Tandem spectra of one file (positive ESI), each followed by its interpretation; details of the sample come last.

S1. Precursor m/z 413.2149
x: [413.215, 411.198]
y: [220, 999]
Candidate ion formulas, none certain: C19H34NaO8+ (85% of fragment height). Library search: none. Retention 3.2 min.

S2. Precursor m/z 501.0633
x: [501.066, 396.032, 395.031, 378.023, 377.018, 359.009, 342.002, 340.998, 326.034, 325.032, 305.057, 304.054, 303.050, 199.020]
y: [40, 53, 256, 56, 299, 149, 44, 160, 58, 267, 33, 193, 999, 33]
[M+Na]+ of C21H18O13; a weak lead is Quercetin-3-O-glucuronide, O=C(O)C1OC(Oc2c(-c3ccc(O)c(O)c3)oc3cc(O)cc(O)c3c2=O)C(O)C(O)C1O or something close to it. Likely class: Flavonoids. Retention 3.4 min.
Assigned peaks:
  303.050 C15H11O7+ loss of C6H7NaO6
  325.032 C15H10NaO7+ loss of C6H8O6
  501.066 C21H18NaO13+ precursor
Possible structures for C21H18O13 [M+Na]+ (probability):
  Quercetin-3-O-glucuronide, O=C(O)C1OC(Oc2c(-c3ccc(O)c(O)c3)oc3cc(O)cc(O)c3c2=O)C(O)C(O)C1O (30%)
  Hypolaetin 8-glucuronide, O=C(O)C1OC(Oc2c(O)cc(O)c3c(=O)cc(-c4ccc(O)c(O)c4)oc23)C(O)C(O)C1O (7%)
  O=C(O)C1OC(Oc2cc3oc(-c4ccc(O)c(O)c4)cc(=O)c3c(O)c2O)C(O)C(O)C1O (5%)
  something else (58%)

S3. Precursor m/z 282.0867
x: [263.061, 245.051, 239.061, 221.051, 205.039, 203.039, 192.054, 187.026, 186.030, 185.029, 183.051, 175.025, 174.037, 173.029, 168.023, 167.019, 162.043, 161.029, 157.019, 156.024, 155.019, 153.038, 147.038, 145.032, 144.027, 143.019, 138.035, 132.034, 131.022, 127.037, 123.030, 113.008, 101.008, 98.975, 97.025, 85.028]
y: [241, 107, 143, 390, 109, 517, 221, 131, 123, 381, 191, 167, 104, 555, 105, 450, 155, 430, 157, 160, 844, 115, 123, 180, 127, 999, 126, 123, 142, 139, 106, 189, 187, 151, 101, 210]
Fragments with one fitting formula: 85.028 C4H5O2+. No formula scored well. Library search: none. Retention 0.3 min.

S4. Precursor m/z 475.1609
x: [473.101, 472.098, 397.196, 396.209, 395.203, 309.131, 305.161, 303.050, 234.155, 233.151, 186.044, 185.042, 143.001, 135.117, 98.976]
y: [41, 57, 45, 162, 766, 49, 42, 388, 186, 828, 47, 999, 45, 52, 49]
Ion formula probably C19H32NaO10S+. Retention 3.6 min.
Assigned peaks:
  135.117 C10H15+
  143.001 C2H7O5S+
  233.151 C13H22NaO2+
  303.050 C10H16NaO7S+ loss of C9H16O3
  305.161 C14H25O7+ loss of C5H7NaO3S
  309.131 C14H22NaO6+ loss of C5H10O4S
  395.203 C19H32NaO7+ loss of SO3

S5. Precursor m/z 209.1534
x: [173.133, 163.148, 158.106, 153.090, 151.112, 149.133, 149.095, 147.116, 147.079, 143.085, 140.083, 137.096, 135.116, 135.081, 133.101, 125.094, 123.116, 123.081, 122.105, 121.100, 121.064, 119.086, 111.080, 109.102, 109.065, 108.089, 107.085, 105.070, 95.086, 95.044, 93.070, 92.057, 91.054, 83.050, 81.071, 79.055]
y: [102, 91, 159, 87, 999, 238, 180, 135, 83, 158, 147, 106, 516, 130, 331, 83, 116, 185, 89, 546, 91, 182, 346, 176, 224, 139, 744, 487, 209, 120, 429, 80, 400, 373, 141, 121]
C13H21O2+; most likely C13H20O2 as [M+H]+. No structure assigned. Retention 3.2 min.
Assigned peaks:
  79.055 C6H7+ loss of C7H14O2
  81.071 C6H9+ loss of C7H12O2
  83.050 C5H7O+ loss of C8H14O
  91.054 C7H7+ loss of C6H14O2
  93.070 C7H9+ loss of C6H12O2
  95.086 C7H11+ loss of C6H10O2
  105.070 C8H9+ loss of C5H12O2
  107.085 C8H11+ loss of C5H10O2
  109.065 C7H9O+ loss of C6H12O
  109.102 C8H13+ loss of C5H8O2
  111.080 C7H11O+ loss of C6H10O
  119.086 C9H11+ loss of C4H10O2
  121.064 C8H9O+ loss of C5H12O
  121.100 C9H13+ loss of C4H8O2
  123.081 C8H11O+ loss of C5H10O
  133.101 C10H13+ loss of C3H8O2
  135.081 C9H11O+ loss of C4H10O
  135.116 C10H15+ loss of C3H6O2
  137.096 C9H13O+ loss of C4H8O
  143.085 C11H11+ loss of C2H10O2
  147.116 C11H15+ loss of C2H6O2
  149.095 C10H13O+ loss of C3H8O
  149.133 C11H17+ loss of C2H4O2
  151.112 C10H15O+ loss of C3H6O
  163.148 C12H19+ loss of CH2O2
  173.133 C13H17+ loss of 2 H2O

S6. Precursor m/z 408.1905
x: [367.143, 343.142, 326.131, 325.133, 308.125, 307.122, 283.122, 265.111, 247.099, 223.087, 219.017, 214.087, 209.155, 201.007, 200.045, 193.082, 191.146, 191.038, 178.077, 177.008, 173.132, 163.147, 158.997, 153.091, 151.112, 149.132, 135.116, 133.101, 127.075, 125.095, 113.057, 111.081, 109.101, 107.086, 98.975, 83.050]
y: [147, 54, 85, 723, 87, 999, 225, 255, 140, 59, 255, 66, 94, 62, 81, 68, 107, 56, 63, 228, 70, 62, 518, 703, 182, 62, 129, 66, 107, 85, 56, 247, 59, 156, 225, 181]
Fragments with one fitting formula: 173.132 C13H17+, 151.112 C10H15O+, 133.101 C10H13+, 111.081 C7H11O+, 109.101 C8H13+, 107.086 C8H11+, 83.050 C5H7O+. No formula scored well. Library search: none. Retention 3.2 min.

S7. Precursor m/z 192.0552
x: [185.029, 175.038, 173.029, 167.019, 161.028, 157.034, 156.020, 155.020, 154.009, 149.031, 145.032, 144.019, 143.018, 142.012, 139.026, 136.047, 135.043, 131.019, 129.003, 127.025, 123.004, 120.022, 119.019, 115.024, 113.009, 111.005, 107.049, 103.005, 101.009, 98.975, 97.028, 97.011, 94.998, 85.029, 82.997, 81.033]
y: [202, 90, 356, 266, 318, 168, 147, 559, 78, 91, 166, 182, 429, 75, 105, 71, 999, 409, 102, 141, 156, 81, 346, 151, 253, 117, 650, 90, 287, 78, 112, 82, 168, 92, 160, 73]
Fragments with one fitting formula: 97.028 C5H5O2+, 81.033 C5H5O+. No formula scored well. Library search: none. Retention 0.2 min.

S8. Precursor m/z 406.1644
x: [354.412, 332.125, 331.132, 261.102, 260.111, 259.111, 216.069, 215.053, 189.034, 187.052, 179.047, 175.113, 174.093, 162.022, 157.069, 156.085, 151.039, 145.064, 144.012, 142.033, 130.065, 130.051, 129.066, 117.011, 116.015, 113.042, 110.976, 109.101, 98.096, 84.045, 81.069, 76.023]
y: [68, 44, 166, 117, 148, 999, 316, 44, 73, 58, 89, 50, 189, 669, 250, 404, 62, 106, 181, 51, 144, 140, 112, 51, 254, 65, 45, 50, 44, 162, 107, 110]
C16H28N3O7S+; most likely C16H27N3O7S as [M+H]+. No structure assigned. Retention 2.7 min.
Assigned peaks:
  81.069 C6H9+
  84.045 C4H6NO+
  98.096 C6H12N+
  109.101 C8H13+
  110.976 CH3O4S+
  113.042 C6H9S+
  117.011 C3H5N2OS+
  129.066 C5H9N2O2+
  130.065 C9H8N+
  144.012 C5H6NO2S+
  145.064 C10H9O+
  151.039 C8H7O3+
  162.022 C5H8NO3S+
  215.053 C13H11OS+ loss of C3H17N3O6
  216.069 C9H14NO3S+ loss of C7H14N2O4
  259.111 C11H19N2O3S+ loss of C5H9NO4
  260.111 C15H18NOS+ loss of CH10N2O6
  331.132 C14H23N2O5S+ loss of C2H5NO2
Possible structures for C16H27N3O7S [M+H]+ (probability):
  CCCC(CC=O)SCC(NC(=O)CCC(N)C(=O)O)C(=O)NCC(=O)O (37%)
  something else (63%)

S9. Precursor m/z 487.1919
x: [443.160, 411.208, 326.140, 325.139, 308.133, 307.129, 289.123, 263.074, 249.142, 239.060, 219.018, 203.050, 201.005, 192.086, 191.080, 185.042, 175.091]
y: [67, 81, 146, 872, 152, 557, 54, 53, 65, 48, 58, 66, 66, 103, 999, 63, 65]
C21H31N2O11+; most likely C21H30N2O11 as [M+H]+. No structure assigned. Retention 2.9 min.
Assigned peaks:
  289.123 C20H17O2+ loss of CH14N2O9
  307.129 C15H19N2O5+ loss of C6H12O6
  325.139 C15H21N2O6+ loss of C6H10O5

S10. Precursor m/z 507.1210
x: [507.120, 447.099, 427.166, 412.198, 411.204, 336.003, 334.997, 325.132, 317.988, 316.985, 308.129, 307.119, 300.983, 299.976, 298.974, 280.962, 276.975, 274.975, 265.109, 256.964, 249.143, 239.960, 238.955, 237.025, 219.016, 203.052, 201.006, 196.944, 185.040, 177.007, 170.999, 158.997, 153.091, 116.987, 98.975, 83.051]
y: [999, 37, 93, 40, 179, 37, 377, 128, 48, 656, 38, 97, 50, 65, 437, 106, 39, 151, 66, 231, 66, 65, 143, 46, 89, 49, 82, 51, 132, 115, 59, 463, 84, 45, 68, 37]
Precursor loses SO3 to 427.166. No formula scored well. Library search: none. Retention 2.9 min.

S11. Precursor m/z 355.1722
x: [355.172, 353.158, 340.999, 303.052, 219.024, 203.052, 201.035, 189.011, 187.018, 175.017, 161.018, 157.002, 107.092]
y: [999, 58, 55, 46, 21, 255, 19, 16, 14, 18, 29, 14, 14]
Ion formula probably C16H28NaO7+. Retention 3.3 min.
Assigned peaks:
  203.052 C6H12NaO6+ loss of C10H16O
  355.172 C16H28NaO7+ precursor

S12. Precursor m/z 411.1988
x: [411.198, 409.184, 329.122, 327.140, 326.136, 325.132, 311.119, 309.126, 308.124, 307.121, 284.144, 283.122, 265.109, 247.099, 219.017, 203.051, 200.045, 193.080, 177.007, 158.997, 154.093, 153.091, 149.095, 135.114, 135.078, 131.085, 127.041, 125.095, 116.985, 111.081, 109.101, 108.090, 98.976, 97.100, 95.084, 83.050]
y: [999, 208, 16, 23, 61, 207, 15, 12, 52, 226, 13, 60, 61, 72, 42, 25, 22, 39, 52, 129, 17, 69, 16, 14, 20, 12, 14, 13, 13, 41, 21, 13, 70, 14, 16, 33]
Fragments with one fitting formula: 131.085 C10H11+, 111.081 C7H11O+, 109.101 C8H13+. No formula scored well. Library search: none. Retention 3.2 min.

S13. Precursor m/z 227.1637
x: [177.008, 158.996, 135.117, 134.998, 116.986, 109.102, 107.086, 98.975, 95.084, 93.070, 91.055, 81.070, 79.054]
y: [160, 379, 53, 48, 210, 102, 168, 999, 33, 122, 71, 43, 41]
Ion formula C13H23O3+; adduct and structure open. A better scan would help confirm this. Some main peaks are unassigned, so the spectrum may be mixed. Retention 3.1 min.

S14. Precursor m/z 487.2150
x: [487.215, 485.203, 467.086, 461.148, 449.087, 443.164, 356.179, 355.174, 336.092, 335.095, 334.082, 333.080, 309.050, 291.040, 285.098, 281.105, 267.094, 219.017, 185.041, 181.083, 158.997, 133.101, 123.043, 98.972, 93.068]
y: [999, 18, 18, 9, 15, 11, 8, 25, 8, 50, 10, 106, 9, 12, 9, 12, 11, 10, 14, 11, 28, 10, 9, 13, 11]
C21H36NaO11+; most likely C21H36O11 as [M+Na]+. No structure assigned. Retention 3.0 min.
Assigned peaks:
  123.043 C5H8NaO2+
  133.101 C10H13+
  181.083 C8H14NaO3+
  285.098 C13H17O7+
  335.095 C11H20NaO10+ loss of C10H16O
  355.174 C16H28NaO7+ loss of C5H8O4
  487.215 C21H36NaO11+ precursor
Possible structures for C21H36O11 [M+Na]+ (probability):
  C=CC(C)(CCC=C(C)CO)OC1OC(COC2OCC(O)C(O)C2O)C(O)C(O)C1O (18%)
  CC(=CCCC(C)=CCOC1OC(COC2OCC(O)C(O)C2O)C(O)C(O)C1O)CO (4%)
  C=CC(C)(O)CCC=C(C)COC1OC(COC2OCC(O)C(O)C2O)C(O)C(O)C1O (4%)
  C=CC(C)(CCC=C(C)CO)OC1OC(COC2OCC(O)(CO)C2O)C(O)C(O)C1O (3%)
  something else (71%)

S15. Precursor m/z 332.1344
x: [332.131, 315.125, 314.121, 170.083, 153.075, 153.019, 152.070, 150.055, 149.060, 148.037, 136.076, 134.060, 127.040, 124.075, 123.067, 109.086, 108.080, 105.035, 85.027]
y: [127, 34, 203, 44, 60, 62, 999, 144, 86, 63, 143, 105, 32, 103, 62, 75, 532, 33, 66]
[M+H]+ of C14H21NO8; a weak lead is Pyridoxine + O-Hex, Cc1ncc(COC2OC(CO)C(O)C(O)C2O)c(CO)c1O or something close to it. Retention 0.3 min.
Assigned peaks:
  108.080 C7H10N+
  124.075 C7H10NO+
  134.060 C8H8NO+ loss of C6H14O7
  136.076 C8H10NO+ loss of C6H12O7
  149.060 C9H9O2+ loss of C5H13NO6
  150.055 C8H8NO2+ loss of C6H14O6
  152.070 C8H10NO2+ loss of C6H12O6
  153.019 C7H5O4+ loss of C7H17NO4
  332.131 C14H22NO8+ precursor
Possible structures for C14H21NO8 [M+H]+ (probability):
  Pyridoxine + O-Hex, Cc1ncc(COC2OC(CO)C(O)C(O)C2O)c(CO)c1O (24%)
  Cc1ncc(COCC2OC(O)C(O)C(O)C2O)c(CO)c1O (6%)
  Cc1ncc(COC2(CO)OC(CO)C(O)C2O)c(CO)c1O (4%)
  something else (66%)

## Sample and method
Organism or sample type: Acinonyx jubatus
Instrument: maXis
Project: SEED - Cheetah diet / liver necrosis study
